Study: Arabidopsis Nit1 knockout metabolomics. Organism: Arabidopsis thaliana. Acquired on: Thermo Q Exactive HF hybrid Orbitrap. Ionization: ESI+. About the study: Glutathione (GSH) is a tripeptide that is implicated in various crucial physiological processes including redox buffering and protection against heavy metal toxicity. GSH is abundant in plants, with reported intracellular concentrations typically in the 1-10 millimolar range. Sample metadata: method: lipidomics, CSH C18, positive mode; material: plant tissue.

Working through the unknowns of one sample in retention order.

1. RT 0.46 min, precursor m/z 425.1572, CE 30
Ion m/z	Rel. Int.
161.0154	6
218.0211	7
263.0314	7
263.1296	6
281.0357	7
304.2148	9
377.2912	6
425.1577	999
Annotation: Ion formula probably C22H26NaO7+. This scan alone may not settle the call.

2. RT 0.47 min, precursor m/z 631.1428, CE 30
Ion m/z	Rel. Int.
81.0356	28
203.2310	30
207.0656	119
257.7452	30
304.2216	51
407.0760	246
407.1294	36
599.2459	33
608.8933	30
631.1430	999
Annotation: Ion formula probably C28H32KO14+. This scan alone may not settle the call.

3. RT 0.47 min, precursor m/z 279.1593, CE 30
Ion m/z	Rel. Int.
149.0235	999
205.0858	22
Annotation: [M+H]+ of C16H22O4; a weak lead is Dibutyl phthalate, CCCCOC(=O)c1ccccc1C(=O)OCCCC or something close to it. Estimated probability 0.52.
Candidates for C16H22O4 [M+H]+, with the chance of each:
Dibutyl phthalate, CCCCOC(=O)c1ccccc1C(=O)OCCCC, p=0.48
Diisobutyl phthalate, CC(C)COC(=O)c1ccccc1C(=O)OCC(C)C, p=0.07
Octyl hydrogen phthalate, CCCCCCCCOC(=O)c1ccccc1C(=O)O, p=0.05
other, p=0.40
Annotated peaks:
149.0235: C8H5O3+

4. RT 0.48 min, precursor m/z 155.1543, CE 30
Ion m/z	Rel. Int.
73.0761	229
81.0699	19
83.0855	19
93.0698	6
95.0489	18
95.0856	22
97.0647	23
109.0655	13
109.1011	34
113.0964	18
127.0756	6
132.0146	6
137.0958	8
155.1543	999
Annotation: Likely formula C9H18N2 ([M+H]+, ion C9H19N2+). Likely class: Organonitrogen compounds. Estimated probability 0.84.
Annotated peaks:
155.1543: precursor
109.1011: C8H13+ loss of CH6N2
95.0856: C7H11+ loss of C2H8N2
83.0855: C6H11+ loss of C3H8N2
81.0699: C6H9+ loss of C3H10N2
73.0761: C3H9N2+ loss of C6H10

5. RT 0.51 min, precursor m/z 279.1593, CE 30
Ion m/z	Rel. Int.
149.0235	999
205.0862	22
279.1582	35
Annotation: [M+H]+ of C16H22O4; a weak lead is Dibutyl phthalate, CCCCOC(=O)c1ccccc1C(=O)OCCCC or something close to it. Estimated probability 0.66.
Candidates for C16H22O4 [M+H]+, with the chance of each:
Dibutyl phthalate, CCCCOC(=O)c1ccccc1C(=O)OCCCC, p=0.47
Octyl hydrogen phthalate, CCCCCCCCOC(=O)c1ccccc1C(=O)O, p=0.03
other, p=0.50
Annotated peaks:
279.1582: precursor
149.0235: C8H5O3+

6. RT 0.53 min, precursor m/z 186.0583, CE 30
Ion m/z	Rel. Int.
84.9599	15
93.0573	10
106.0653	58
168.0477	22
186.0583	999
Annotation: Ion formula probably C8H12NO2S+. Estimated probability 0.62.
Annotated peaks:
186.0583: precursor
168.0477: C8H10NOS+ loss of H2O
106.0653: C7H8N+ loss of CH4O2S
93.0573: C6H7N+•

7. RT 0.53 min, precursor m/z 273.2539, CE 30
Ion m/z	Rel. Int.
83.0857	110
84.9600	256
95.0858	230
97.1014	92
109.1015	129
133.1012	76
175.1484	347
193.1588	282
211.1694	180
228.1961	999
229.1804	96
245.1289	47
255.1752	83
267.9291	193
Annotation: Ion formula probably C15H33N2O2+. This ion alone may not settle the call. Estimated probability 0.73.
Annotated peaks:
228.1961: C13H26NO2+ loss of C2H7N
133.1012: C10H13+
109.1015: C8H13+
97.1014: C7H13+
95.0858: C7H11+
83.0857: C6H11+

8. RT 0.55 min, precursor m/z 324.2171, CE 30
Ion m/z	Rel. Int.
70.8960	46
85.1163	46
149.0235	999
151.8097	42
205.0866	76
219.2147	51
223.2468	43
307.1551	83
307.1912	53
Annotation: Likely Dipentyl phthalate, CCCCCOC(=O)c1ccccc1C(=O)OCCCCC or a close isomer (C18H26O4, [M+NH4]+). Estimated probability 0.81.
Annotated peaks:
307.1912: C18H27O4+ loss of NH3
149.0235: C8H5O3+

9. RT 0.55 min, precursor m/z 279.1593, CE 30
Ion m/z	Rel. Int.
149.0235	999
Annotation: [M+H]+ of C16H22O4; a weak lead is Dibutyl phthalate, CCCCOC(=O)c1ccccc1C(=O)OCCCC or something close to it. Estimated probability 0.52.
Candidates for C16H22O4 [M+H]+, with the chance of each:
Dibutyl phthalate, CCCCOC(=O)c1ccccc1C(=O)OCCCC, p=0.47
Diisobutyl phthalate, CC(C)COC(=O)c1ccccc1C(=O)OCC(C)C, p=0.07
Octyl hydrogen phthalate, CCCCCCCCOC(=O)c1ccccc1C(=O)O, p=0.06
other, p=0.40
Annotated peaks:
149.0235: C8H5O3+

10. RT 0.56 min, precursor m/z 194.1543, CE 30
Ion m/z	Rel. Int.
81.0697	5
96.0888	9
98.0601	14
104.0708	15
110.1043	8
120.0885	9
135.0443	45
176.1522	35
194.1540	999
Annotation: Composition C12H20NO+; not identified further. This ion alone may not settle the call.

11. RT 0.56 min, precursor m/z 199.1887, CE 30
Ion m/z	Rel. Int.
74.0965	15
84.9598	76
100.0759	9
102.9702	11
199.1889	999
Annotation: Ion formula probably C12H24NO+. The selected precursor is its M+1 isotope peak.

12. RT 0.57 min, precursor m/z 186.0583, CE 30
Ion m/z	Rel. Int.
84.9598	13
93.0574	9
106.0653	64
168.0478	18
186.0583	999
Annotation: Ion formula probably C8H12NO2S+. Estimated probability 0.62.
Annotated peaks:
186.0583: precursor
168.0478: C8H10NOS+ loss of H2O
106.0653: C7H8N+ loss of CH4O2S
93.0574: C6H7N+•

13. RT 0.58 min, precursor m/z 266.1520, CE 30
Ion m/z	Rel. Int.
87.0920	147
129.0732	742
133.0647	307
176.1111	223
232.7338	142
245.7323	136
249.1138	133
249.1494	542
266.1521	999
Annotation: Composition C13H25KNO2+; not identified further. This ion alone may not settle the call.

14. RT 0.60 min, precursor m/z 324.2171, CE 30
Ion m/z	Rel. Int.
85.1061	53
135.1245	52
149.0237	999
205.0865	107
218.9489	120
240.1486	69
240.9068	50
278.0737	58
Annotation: Ion formula probably C18H30NO4+. Likely class: Benzene and substituted derivatives. Estimated probability 0.86.
Annotated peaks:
149.0237: C8H5O3+

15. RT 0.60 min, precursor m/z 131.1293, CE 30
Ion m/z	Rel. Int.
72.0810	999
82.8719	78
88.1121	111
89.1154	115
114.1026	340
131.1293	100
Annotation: Likely Agmatine, N=C(N)NCCCCN (C5H14N4, [M+H]+). Estimated probability 0.90.
Candidates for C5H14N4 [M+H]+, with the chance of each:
Agmatine, N=C(N)NCCCCN, p=0.90
other, p=0.10
Annotated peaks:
131.1293: precursor
114.1026: C5H12N3+ loss of NH3
72.0810: C4H10N+ from *CCCCN

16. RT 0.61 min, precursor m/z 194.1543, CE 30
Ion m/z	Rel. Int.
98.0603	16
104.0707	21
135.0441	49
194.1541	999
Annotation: Composition C12H20NO+; not identified further. This ion alone may not settle the call.

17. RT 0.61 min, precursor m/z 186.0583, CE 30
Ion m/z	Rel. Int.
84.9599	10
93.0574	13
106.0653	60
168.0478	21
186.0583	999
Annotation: Ion formula probably C8H12NO2S+. Estimated probability 0.62.
Annotated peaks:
186.0583: precursor
168.0478: C8H10NOS+ loss of H2O
106.0653: C7H8N+ loss of CH4O2S
93.0574: C6H7N+•

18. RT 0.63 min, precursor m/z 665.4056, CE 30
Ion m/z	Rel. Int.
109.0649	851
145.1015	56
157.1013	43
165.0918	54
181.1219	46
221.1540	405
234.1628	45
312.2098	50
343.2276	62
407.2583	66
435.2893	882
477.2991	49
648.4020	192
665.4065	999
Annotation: Ion formula probably C40H57O8+. Estimated probability 0.50.
Annotated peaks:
665.4065: precursor
648.4020: C40H56O7+•
477.2991: C31H41O4+
435.2893: C29H39O3+
407.2583: C27H35O3+
343.2276: C22H31O3+
221.1540: C14H21O2+
181.1219: C11H17O2+
165.0918: C10H13O2+
157.1013: C12H13+
145.1015: C11H13+
109.0649: C7H9O+

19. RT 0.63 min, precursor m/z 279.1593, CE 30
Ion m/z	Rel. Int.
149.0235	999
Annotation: [M+H]+ of C16H22O4; a weak lead is Dibutyl phthalate, CCCCOC(=O)c1ccccc1C(=O)OCCCC or something close to it. Estimated probability 0.52.
Candidates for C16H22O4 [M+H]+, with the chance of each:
Dibutyl phthalate, CCCCOC(=O)c1ccccc1C(=O)OCCCC, p=0.44
Diisobutyl phthalate, CC(C)COC(=O)c1ccccc1C(=O)OCC(C)C, p=0.05
Octyl hydrogen phthalate, CCCCCCCCOC(=O)c1ccccc1C(=O)O, p=0.05
other, p=0.46
Annotated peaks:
149.0235: C8H5O3+

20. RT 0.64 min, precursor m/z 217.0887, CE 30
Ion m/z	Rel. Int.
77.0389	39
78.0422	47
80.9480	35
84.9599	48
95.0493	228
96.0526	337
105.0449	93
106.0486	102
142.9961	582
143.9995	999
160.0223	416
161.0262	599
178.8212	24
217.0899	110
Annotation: Losses from the precursor: C4H8 to 161.0262. Low-mass fragments fit 95.0493 C6H7O+.

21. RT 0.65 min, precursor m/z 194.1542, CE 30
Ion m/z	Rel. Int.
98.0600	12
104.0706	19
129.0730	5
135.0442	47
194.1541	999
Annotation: Ion formula probably C12H20NO+. This ion alone may not settle the call.

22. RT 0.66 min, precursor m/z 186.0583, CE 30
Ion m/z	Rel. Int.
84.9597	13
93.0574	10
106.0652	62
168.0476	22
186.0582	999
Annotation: Ion formula probably C8H12NO2S+. Estimated probability 0.62.
Annotated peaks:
186.0582: precursor
168.0476: C8H10NOS+ loss of H2O
106.0652: C7H8N+ loss of CH4O2S
93.0574: C6H7N+•

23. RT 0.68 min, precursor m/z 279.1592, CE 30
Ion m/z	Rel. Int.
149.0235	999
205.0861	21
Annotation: [M+H]+ of C16H22O4; a weak lead is Dibutyl phthalate, CCCCOC(=O)c1ccccc1C(=O)OCCCC or something close to it. Estimated probability 0.52.
Candidates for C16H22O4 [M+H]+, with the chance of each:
Dibutyl phthalate, CCCCOC(=O)c1ccccc1C(=O)OCCCC, p=0.41
other, p=0.59
Annotated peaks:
149.0235: C8H5O3+

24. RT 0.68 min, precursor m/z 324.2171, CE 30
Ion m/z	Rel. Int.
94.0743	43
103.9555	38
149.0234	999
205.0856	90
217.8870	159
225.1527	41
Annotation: Ion formula probably C18H30NO4+. Estimated probability 0.86.
Annotated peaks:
149.0234: C8H5O3+

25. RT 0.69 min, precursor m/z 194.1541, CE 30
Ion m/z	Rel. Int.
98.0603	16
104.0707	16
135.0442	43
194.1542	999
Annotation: Ion formula probably C12H20NO+. This ion alone may not settle the call.

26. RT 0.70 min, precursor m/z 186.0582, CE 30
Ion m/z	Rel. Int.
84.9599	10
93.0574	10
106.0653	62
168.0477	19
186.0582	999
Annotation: Ion formula probably C8H12NO2S+. Estimated probability 0.62.
Annotated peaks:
186.0582: precursor
168.0477: C8H10NOS+ loss of H2O
106.0653: C7H8N+ loss of CH4O2S
93.0574: C6H7N+•

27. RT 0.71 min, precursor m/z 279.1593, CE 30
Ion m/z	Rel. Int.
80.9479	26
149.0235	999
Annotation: [M+H]+ of C16H22O4; a weak lead is Dibutyl phthalate, CCCCOC(=O)c1ccccc1C(=O)OCCCC or something close to it. Likely class: Benzene and substituted derivatives. Estimated probability 0.52.
Candidates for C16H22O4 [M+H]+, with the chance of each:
Dibutyl phthalate, CCCCOC(=O)c1ccccc1C(=O)OCCCC, p=0.41
Diisobutyl phthalate, CC(C)COC(=O)c1ccccc1C(=O)OCC(C)C, p=0.05
Octyl hydrogen phthalate, CCCCCCCCOC(=O)c1ccccc1C(=O)O, p=0.04
other, p=0.50
Annotated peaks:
149.0235: C8H5O3+

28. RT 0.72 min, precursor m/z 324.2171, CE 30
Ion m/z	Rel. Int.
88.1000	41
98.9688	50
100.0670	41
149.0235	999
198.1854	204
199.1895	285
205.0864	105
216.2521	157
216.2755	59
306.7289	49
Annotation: Ion formula probably C18H30NO4+. Estimated probability 0.87.
Annotated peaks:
198.1854: C12H24NO+
149.0235: C8H5O3+

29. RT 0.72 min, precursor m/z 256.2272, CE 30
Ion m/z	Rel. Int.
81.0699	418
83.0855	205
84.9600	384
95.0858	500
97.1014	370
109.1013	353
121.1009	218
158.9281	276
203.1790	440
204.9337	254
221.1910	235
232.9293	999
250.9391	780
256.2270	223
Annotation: Likely formula C15H26O2 ([M+NH4]+, ion C15H30NO2+).
